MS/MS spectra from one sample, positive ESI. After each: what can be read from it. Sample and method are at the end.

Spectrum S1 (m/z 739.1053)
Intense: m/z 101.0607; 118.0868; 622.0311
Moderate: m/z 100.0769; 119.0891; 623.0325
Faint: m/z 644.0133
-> Small ions: 118.0868 C5H12NO2+, 101.0607 C5H9O2+, 100.0769 C5H10NO+. No confident formula. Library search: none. Retention time: 16 s.

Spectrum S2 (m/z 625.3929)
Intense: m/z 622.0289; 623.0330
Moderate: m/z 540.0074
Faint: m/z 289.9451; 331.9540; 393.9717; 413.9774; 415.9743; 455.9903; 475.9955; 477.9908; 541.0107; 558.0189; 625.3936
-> Tentative composition C34H57O10+. The call may need more than this one scan. Some main peaks are unassigned, so the spectrum may be mixed. Retention time: 405 s.

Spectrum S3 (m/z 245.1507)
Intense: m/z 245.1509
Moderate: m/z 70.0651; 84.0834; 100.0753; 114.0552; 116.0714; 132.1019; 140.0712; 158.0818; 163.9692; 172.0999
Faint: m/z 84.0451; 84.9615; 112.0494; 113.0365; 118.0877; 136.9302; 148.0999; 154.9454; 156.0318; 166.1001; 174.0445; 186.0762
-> Ion C11H21N2O4+, likely [M]+ of C11H21N2O4; structure open. Class: Carboxylic acids and derivatives. (p = 0.88). Retention time: 15 s.
Structure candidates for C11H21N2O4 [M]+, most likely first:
C[N+](C)(C)C(CO)C(=O)N1CCCC1C(=O)O (in silico): 0.18
other: 0.82
Peak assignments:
m/z 70.0651 C4H8N+
m/z 84.0451 C4H6NO+
m/z 100.0753 C5H10NO+
m/z 114.0552 C5H8NO2+
m/z 116.0714 C5H10NO2+
m/z 118.0877 C5H12NO2+
m/z 132.1019 C6H14NO2+
m/z 140.0712 C7H10NO2+
m/z 148.0999 C9H12N2+•
m/z 158.0818 C7H12NO3+
m/z 166.1001 C10H14O2+•
m/z 172.0999 C11H12N2+•
m/z 186.0762 C8H12NO4+
m/z 245.1509 C11H21N2O4+ precursor

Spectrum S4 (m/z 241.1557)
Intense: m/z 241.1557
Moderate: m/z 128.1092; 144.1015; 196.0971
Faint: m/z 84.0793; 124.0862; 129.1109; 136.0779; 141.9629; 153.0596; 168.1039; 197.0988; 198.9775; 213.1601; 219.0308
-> The ion is C12H21N2O3+. This scan alone may not settle the call. Retention time: 23 s.

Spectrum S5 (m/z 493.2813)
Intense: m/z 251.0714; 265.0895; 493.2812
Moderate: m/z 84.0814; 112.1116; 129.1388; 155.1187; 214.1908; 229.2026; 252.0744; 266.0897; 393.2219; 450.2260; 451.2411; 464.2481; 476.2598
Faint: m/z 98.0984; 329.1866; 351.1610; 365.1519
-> Tentative composition C28H37N4O4+. (p = 0.72). Retention time: 184 s.
Structure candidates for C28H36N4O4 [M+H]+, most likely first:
O=C1C2c3cc(ccc3OC2c2ccc(O)cc2)C2CC(O)=NCCCN1CCCCNCCCN2: 0.34
O=C1CC2NCCCNCCCCN(CCCN1)C(=O)C=Cc1ccc(O)c(c1)Oc1ccc2cc1: 0.06
O=C1CC2NCCCNCCCCN(CCCN1)C(=O)C1c3c(cccc32)OC1c1ccc(O)cc1: 0.05
other: 0.55
Peak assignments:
m/z 84.0814 C5H10N+
m/z 129.1388 C7H17N2+
m/z 155.1187 C8H15N2O+
m/z 229.2026 C11H25N4O+
m/z 251.0714 C16H11O3+
m/z 265.0895 C20H11N+•
m/z 329.1866 C19H25N2O3+
m/z 351.1610 C22H23O4+
m/z 365.1519 C21H21N2O4+
m/z 493.2812 C28H37N4O4+ precursor

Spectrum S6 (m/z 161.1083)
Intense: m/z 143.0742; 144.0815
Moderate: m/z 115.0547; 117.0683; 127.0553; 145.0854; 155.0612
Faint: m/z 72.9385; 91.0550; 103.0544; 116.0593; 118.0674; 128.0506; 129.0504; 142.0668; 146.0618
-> Likely Tryptamine, NCCc1c[nH]c2ccccc12 (C10H12N2, [M+H]+). Class: Indoles and derivatives. (p = 0.83). Retention time: 90 s.
Structure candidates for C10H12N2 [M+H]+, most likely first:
Tryptamine, NCCc1c[nH]c2ccccc12: 0.83
other: 0.17
Peak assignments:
m/z 115.0547 C9H7+
m/z 143.0742 C10H9N+•
m/z 144.0815 C10H10N+

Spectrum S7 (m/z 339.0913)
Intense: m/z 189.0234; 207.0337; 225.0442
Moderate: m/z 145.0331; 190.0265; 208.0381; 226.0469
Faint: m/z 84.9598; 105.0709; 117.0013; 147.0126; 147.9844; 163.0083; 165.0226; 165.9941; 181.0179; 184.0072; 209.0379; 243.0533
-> Reads as siloxane background ion. (p = 0.95). Retention time: 240 s.

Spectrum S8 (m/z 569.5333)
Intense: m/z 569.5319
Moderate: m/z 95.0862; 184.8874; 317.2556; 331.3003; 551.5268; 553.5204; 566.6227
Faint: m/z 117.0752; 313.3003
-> Reads as inorganic or metal-containing ion. This scan alone may not settle the call. (p = 0.78). Retention time: 505 s.

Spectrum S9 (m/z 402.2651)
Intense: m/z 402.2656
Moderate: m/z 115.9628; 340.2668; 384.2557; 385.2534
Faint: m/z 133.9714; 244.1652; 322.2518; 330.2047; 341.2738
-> Tentative composition C24H36NO4+. This scan alone may not settle the call. (p = 0.83). Retention time: 214 s.
Structure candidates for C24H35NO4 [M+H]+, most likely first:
Aspochalasin D, CC1=CC2C=C(C)C(C)C3C(CC(C)C)N=C(O)C23C(=O)C=CC(O)C(O)CC1: 0.12
Aspochalasin S, CC1=CC2C=C(C)C(C)C3C(CC(C)C)NC(=O)C23C(=O)CC(O)C(=O)CCC1: 0.04
Aspochalasin P, CC1=CC2C=C(C)C(C)C3C(CC(C)C)NC(=O)C23C(=O)CCC(=O)C(O)CC1: 0.03
other: 0.81
Peak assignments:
m/z 322.2518 C20H34O3+•
m/z 340.2668 C23H34NO+
m/z 341.2738 C23H35NO+•
m/z 384.2557 C24H34NO3+
m/z 402.2656 C24H36NO4+ precursor

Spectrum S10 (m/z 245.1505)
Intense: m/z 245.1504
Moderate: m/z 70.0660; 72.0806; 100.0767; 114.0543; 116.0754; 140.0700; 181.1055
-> The ion is C11H21N2O4+. This scan alone may not settle the call. Retention time: 16 s.

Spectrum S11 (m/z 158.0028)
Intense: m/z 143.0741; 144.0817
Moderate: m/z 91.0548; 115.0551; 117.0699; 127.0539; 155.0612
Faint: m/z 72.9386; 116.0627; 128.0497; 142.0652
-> No confident formula. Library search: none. Retention time: 90 s.

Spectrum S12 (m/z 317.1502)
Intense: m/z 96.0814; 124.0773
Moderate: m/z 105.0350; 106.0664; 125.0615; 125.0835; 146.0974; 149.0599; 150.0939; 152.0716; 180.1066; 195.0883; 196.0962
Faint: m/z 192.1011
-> Small ions: 152.0716 C8H10NO2+, 146.0974 C10H12N+, 106.0664 C7H8N+, 96.0814 C6H10N+. No confident formula. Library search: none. Retention time: 212 s.

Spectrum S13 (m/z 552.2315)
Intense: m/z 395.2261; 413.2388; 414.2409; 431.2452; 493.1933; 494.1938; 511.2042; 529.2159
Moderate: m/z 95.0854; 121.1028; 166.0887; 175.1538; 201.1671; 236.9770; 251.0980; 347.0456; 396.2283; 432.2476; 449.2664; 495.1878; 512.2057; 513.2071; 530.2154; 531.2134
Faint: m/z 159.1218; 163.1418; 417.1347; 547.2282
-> Small ions: 95.0854 C7H11+. Tentative formulas, best first: C31H33F3N3OS+ 0.37. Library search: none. Retention time: 317 s.

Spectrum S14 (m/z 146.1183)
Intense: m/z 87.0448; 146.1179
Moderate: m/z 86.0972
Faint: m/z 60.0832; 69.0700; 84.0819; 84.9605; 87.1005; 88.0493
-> Tentatively Acetylcholine, CC(=O)OCC[N+](C)(C)C (C7H16NO2, [M]+). (p = 0.56). Retention time: 12 s.
Structure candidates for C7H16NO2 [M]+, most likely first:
Acetylcholine, CC(=O)OCC[N+](C)(C)C: 0.56
Deoxycarnitine, C[N+](C)(C)CCCC(=O)O: 0.09
other: 0.35
Peak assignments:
m/z 86.0972 C5H12N+
m/z 87.0448 C4H7O2+
m/z 146.1179 C7H16NO2+ precursor

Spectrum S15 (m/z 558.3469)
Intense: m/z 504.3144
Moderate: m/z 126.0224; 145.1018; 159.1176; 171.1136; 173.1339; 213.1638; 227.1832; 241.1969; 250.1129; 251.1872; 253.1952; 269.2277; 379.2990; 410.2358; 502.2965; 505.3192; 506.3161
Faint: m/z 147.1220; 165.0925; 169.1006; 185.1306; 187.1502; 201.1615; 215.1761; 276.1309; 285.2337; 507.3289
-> Ion C29H52NO7S+, likely [M+H]+ of C29H51NO7S; structure open. Class: Steroids and steroid derivatives. (p = 0.89). Retention time: 309 s.
Structure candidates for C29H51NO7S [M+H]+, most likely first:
CC(CCCC(C)C1CCC2C3C(O)CC4CC(O)CCC4(C)C3CC(O)C12C)C(=O)NCCS(=O)(=O)O: 0.44
other: 0.56
Peak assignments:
m/z 126.0224 C2H8NO3S+
m/z 145.1018 C11H13+
m/z 159.1176 C12H15+
m/z 165.0925 C10H13O2+
m/z 173.1339 C13H17+
m/z 227.1832 C14H27S+
m/z 241.1969 C18H25+
m/z 250.1129 C10H20NO4S+
m/z 251.1872 C12H27O5+
m/z 253.1952 C19H25+
m/z 269.2277 C20H29+

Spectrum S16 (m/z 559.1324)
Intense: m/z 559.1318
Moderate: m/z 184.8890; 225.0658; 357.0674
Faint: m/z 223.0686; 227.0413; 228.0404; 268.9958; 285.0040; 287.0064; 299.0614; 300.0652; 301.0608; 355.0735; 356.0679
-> Reads as siloxane background ion. This scan alone may not settle the call. (p = 0.93). Retention time: 508 s.

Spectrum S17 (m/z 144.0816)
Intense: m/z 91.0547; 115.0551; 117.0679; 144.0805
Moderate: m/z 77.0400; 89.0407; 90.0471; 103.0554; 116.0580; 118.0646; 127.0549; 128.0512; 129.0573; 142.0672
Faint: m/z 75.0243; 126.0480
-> The ion is C10H10N+. Class: Indoles and derivatives. This scan alone may not settle the call. (p = 0.93). Retention time: 89 s.
Peak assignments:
m/z 77.0400 C6H5+
m/z 90.0471 C7H6+•
m/z 91.0547 C7H7+
m/z 103.0554 C8H7+
m/z 115.0551 C9H7+
m/z 127.0549 C10H7+
m/z 129.0573 C9H7N+•
m/z 144.0805 C10H10N+ precursor

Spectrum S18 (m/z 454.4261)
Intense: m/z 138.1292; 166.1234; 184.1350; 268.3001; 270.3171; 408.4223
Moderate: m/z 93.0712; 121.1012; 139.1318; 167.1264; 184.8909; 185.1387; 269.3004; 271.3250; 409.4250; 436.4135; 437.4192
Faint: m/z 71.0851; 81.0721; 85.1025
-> [M+H]+ of C28H55NO3; a weak lead is 10-(octadecylamino)-10-oxodecanoic acid, CCCCCCCCCCCCCCCCCCNC(=O)CCCCCCCCC(=O)O or something close to it. (p = 0.69). Retention time: 551 s.
Structure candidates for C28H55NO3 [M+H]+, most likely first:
10-(octadecylamino)-10-oxodecanoic acid, CCCCCCCCCCCCCCCCCCNC(=O)CCCCCCCCC(=O)O: 0.69
other: 0.31
Peak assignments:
m/z 71.0851 C5H11+
m/z 85.1025 C6H13+
m/z 93.0712 C7H9+
m/z 121.1012 C9H13+
m/z 138.1292 C9H16N+
m/z 166.1234 C10H16NO+
m/z 184.1350 C10H18NO2+
m/z 268.3001 C18H38N+
m/z 270.3171 C18H40N+
m/z 408.4223 C27H54NO+

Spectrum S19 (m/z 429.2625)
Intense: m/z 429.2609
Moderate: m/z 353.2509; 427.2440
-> The ion is C24H38NaO5+. This scan alone may not settle the call. Retention time: 298 s.

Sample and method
Species: Acinonyx jubatus
MS platform: maXis
Preparation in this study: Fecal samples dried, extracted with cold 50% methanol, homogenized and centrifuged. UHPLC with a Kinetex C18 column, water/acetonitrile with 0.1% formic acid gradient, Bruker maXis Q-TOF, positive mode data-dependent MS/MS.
Method: C18 UHPLC, maXis Q-TOF, positive mode
Treatment: diet transition phase 2
Extract: 50% methanol
Material: feces
Study: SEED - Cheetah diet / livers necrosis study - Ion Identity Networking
